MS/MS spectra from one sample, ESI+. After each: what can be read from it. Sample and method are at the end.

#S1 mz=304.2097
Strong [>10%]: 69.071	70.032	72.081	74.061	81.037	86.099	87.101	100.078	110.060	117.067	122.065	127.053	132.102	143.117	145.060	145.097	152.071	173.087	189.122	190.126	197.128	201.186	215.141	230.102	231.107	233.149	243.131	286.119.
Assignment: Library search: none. No formula scored well. Low-mass fragments fit 72.081 C4H10N+, 69.071 C5H9+. Eluted at 2.9 min.

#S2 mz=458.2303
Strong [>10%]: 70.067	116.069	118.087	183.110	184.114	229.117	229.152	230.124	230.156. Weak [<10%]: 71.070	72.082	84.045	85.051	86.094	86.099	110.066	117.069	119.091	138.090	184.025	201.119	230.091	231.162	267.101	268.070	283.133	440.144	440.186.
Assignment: Composition C20H33N4O8+; not identified further. What was isolated is the M+1 isotope of that ion. Eluted at 2.9 min.

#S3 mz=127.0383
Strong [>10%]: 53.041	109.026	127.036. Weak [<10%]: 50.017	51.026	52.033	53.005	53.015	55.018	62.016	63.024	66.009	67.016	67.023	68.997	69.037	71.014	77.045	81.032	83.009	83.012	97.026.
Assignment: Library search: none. No formula scored well. Mass differences fit CH2O2 to 81.032. Low-mass fragments fit 71.014 C3H3O2+, 63.024 C5H3+, 55.018 C3H3O+. Eluted at 2.9 min.

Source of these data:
Source given for the study: vinegar
Acquired on: Agilent 5977B,  TripleTOF5600
Sample: material: commercial vinegar
Title: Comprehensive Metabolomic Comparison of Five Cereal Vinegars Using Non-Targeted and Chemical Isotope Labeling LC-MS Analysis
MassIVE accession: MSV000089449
